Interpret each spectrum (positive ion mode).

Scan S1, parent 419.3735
- >33%: 89.0598 / 133.0862 / 195.1226 [C8H19O5+] / 419.3739 [precursor]
- 8-33%: 85.1009 [C6H13+] / 107.0705 [C4H11O3+] / 151.0971 [C6H15O4+] / 177.1109 / 196.1263 / 313.3140
- <8%: 83.0862 [C6H11+] / 90.0618 / 91.0708 / 97.1042 / 99.1154 / 113.1326 [C8H17+] / 127.1461 / 225.2536
What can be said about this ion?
[M+H]+ of C24H50O5; probably 2-[2-[2-(2-hexadecoxyethoxy)ethoxy]ethoxy]ethanol, CCCCCCCCCCCCCCCCOCCOCCOCCOCCO or a near isomer. Likely class: Organooxygen compounds. Confidence 0.73. Elutes at 7.8 min.
Structure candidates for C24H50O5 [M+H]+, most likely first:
- 0.73 2-[2-[2-(2-hexadecoxyethoxy)ethoxy]ethoxy]ethanol, CCCCCCCCCCCCCCCCOCCOCCOCCOCCO
- 0.27 something else

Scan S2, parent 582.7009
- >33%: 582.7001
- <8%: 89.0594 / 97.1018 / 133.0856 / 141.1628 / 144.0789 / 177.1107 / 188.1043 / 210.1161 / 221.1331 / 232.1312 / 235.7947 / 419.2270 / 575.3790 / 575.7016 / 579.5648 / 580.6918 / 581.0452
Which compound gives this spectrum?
By mass alone: 141.1628 C10H21+, 97.1018 C7H13+, 89.0594 C4H9O2+. Often a marker: 89.0594 (polyethylene glycol unit); isomers are possible. Elutes at 7.8 min.

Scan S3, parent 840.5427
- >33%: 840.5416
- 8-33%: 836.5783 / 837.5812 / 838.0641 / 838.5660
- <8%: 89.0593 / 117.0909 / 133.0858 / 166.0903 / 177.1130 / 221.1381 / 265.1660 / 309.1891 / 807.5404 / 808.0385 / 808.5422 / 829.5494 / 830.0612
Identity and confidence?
By mass alone: 133.0858 C6H13O3+, 89.0593 C4H9O2+. Elutes at 7.8 min.

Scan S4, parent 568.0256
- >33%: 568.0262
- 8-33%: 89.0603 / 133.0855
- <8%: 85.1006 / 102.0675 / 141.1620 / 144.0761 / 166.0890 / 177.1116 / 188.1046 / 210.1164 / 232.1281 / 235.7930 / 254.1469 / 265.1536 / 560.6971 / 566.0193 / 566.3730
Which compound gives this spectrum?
By mass alone: 144.0761 C5H10N3O2+, 89.0603 C4H9O2+, 85.1006 C6H13+. Often a marker: 89.0603 (polyethylene glycol unit); isomers are possible. Elutes at 7.8 min.

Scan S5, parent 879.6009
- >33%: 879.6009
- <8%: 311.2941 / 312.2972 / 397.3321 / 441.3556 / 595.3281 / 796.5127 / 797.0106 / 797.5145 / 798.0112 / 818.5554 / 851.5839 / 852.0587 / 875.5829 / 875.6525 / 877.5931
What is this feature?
Best ion formula, uncertain: C44H88NaO15+. Another ion of the same compound would help confirm this. Elutes at 7.8 min.

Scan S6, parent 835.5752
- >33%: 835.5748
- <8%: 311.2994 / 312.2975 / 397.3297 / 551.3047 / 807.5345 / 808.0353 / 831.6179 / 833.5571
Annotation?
Best ion formula, uncertain: C42H84NaO14+. Another ion of the same compound would help confirm this. Elutes at 7.9 min.

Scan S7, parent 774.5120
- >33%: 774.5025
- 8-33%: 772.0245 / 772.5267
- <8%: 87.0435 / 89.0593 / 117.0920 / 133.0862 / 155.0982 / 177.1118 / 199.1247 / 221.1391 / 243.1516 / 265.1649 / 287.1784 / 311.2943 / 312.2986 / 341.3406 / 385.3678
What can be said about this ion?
By mass alone: 133.0862 C6H13O3+, 89.0593 C4H9O2+, 87.0435 C4H7O2+. Often a marker: 133.0862 (polyethylene glycol unit), 89.0593 (polyethylene glycol unit); isomers are possible. Elutes at 7.9 min.

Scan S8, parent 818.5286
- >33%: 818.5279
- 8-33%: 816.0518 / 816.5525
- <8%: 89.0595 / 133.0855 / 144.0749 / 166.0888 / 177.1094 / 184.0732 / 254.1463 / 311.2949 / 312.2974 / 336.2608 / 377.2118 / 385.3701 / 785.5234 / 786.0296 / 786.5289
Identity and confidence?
Best ion formula, uncertain: C46H77NO9P+. A better scan would help confirm this. Elutes at 7.9 min.

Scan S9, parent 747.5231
- >33%: 747.5236 [precursor]
- <8%: 89.0597 [C4H9O2+] / 133.0850 [C6H13O3+] / 177.1128 [C8H17O4+] / 199.1247 / 221.1382 [C10H21O5+] / 311.2963 / 312.2952 / 463.2512 [C20H40NaO10+]
Best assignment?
Best ion formula, uncertain: C38H76NaO12+. Confidence 0.57. Elutes at 7.9 min.
Structure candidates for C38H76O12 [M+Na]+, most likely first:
- 0.51 CCCCCCCCCCCCCCCCCC(=O)OCCOCCOCCOCCOCCOCCOCCOCCOCCOCCO
- 0.49 something else

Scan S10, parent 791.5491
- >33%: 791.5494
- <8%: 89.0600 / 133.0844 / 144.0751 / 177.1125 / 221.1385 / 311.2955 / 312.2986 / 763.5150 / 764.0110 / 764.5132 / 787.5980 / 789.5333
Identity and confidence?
Best ion formula, uncertain: C40H80NaO13+. Elutes at 7.9 min.

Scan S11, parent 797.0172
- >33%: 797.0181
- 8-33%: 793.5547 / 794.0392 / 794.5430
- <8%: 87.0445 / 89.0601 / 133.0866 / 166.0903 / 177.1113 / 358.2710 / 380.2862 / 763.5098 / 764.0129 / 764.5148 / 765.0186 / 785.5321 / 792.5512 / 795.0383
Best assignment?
By mass alone: 133.0866 C6H13O3+, 89.0601 C4H9O2+. Often a marker: 133.0866 (polyethylene glycol unit), 89.0601 (polyethylene glycol unit); isomers are possible. Elutes at 7.9 min.

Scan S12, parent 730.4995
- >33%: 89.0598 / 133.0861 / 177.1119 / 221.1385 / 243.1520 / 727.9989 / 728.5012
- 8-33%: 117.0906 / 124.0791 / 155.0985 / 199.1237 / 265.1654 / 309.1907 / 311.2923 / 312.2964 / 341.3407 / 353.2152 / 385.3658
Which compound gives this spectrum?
By mass alone: 133.0861 C6H13O3+, 89.0598 C4H9O2+. Often a marker: 133.0861 (polyethylene glycol unit), 89.0598 (polyethylene glycol unit); isomers are possible. Elutes at 7.9 min.

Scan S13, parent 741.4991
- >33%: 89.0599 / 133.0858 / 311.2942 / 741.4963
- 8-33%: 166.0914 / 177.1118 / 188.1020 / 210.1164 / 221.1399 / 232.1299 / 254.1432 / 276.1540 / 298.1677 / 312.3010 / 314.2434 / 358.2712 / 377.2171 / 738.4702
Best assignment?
By mass alone: 133.0858 C6H13O3+, 89.0599 C4H9O2+. Often a marker: 133.0858 (polyethylene glycol unit), 89.0599 (polyethylene glycol unit); isomers are possible. Elutes at 7.9 min.

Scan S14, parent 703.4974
- >33%: 703.4972 [precursor]
- <8%: 89.0598 [C4H9O2+] / 133.0854 [C6H13O3+] / 177.1129 [C8H17O4+] / 419.2222
Identity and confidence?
C36H72NaO11+; most likely C36H72O11 as [M+Na]+. No structure assigned. Likely class: Fatty Acyls. A better scan would help confirm this. Confidence 0.80. Elutes at 7.9 min.
Structure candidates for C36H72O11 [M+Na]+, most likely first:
- 0.35 CCCCCCCCCCCCCCCCCC(=O)OCCOCCOCCOCCOCCOCCOCCOCCOCCO
- 0.65 something else

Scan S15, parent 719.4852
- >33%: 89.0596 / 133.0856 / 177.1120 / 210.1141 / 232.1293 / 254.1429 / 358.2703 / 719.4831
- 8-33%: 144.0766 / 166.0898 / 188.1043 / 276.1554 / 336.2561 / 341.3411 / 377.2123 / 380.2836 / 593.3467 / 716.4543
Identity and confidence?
By mass alone: 144.0766 C5H10N3O2+, 89.0596 C4H9O2+. Often a marker: 89.0596 (polyethylene glycol unit); isomers are possible. Elutes at 7.9 min.

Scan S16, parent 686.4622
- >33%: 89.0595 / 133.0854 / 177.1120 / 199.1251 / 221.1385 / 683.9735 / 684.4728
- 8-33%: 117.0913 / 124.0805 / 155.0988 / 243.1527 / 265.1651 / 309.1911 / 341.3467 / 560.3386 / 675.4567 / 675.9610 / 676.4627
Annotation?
By mass alone: 117.0913 C6H13O2+, 89.0595 C4H9O2+. Often a marker: 89.0595 (polyethylene glycol unit); isomers are possible. Elutes at 7.9 min.

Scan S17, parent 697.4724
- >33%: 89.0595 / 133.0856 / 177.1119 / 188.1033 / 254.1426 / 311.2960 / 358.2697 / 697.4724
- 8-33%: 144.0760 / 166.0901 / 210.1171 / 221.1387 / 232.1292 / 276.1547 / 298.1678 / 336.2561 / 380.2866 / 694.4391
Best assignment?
By mass alone: 144.0760 C5H10N3O2+, 89.0595 C4H9O2+. Often a marker: 89.0595 (polyethylene glycol unit); isomers are possible. Elutes at 7.9 min.

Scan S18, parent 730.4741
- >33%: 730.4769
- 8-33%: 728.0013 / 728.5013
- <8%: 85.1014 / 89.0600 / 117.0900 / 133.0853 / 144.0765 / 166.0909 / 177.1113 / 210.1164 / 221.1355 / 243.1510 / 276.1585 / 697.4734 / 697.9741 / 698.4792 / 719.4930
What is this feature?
By mass alone: 144.0765 C5H10N3O2+, 89.0600 C4H9O2+, 85.1014 C6H13+. Often a marker: 89.0600 (polyethylene glycol unit); isomers are possible. Elutes at 7.9 min.

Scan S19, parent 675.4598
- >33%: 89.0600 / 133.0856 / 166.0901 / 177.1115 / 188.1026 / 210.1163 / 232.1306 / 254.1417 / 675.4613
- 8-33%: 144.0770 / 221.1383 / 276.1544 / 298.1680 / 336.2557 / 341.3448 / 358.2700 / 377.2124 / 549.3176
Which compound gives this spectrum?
By mass alone: 89.0600 C4H9O2+. Often a marker: 89.0600 (polyethylene glycol unit); isomers are possible. Elutes at 8.0 min.

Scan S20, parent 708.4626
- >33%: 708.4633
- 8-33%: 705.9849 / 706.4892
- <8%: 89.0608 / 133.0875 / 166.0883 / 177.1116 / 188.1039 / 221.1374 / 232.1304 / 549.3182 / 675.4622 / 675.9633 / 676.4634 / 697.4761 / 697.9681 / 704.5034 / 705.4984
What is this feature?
No annotation. Elutes at 8.0 min.

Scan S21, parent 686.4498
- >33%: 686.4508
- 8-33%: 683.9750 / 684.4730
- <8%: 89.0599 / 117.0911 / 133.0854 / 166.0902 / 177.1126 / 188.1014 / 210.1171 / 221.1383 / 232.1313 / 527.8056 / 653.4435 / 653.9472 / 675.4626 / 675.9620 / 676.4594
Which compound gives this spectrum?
By mass alone: 117.0911 C6H13O2+, 89.0599 C4H9O2+. Often a marker: 89.0599 (polyethylene glycol unit); isomers are possible. Elutes at 8.0 min.

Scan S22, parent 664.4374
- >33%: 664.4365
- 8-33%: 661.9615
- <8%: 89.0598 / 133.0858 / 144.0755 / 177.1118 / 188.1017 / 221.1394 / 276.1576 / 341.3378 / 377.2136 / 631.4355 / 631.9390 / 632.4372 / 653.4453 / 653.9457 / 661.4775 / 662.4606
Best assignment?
By mass alone: 133.0858 C6H13O3+, 89.0598 C4H9O2+. Often a marker: 133.0858 (polyethylene glycol unit), 89.0598 (polyethylene glycol unit); isomers are possible. Elutes at 8.0 min.

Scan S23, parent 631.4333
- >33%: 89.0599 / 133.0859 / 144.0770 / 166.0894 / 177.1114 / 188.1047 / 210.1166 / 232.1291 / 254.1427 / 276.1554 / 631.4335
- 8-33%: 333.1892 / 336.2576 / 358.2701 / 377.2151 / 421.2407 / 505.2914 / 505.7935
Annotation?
By mass alone: 133.0859 C6H13O3+, 89.0599 C4H9O2+. Often a marker: 133.0859 (polyethylene glycol unit), 89.0599 (polyethylene glycol unit); isomers are possible. Elutes at 8.0 min.

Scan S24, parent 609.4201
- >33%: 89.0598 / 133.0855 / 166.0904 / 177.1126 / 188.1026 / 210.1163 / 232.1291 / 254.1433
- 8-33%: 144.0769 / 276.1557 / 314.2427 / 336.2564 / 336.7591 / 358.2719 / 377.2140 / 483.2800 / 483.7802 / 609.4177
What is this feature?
By mass alone: 89.0598 C4H9O2+. Often a marker: 89.0598 (polyethylene glycol unit); isomers are possible. Elutes at 8.0 min.

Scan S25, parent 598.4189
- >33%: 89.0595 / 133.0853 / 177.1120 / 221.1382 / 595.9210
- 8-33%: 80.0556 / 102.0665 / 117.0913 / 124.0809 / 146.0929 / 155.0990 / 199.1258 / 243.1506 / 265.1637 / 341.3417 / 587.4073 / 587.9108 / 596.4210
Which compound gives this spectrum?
By mass alone: 117.0913 C6H13O2+, 89.0595 C4H9O2+. Often a marker: 89.0595 (polyethylene glycol unit); isomers are possible. Elutes at 8.0 min.
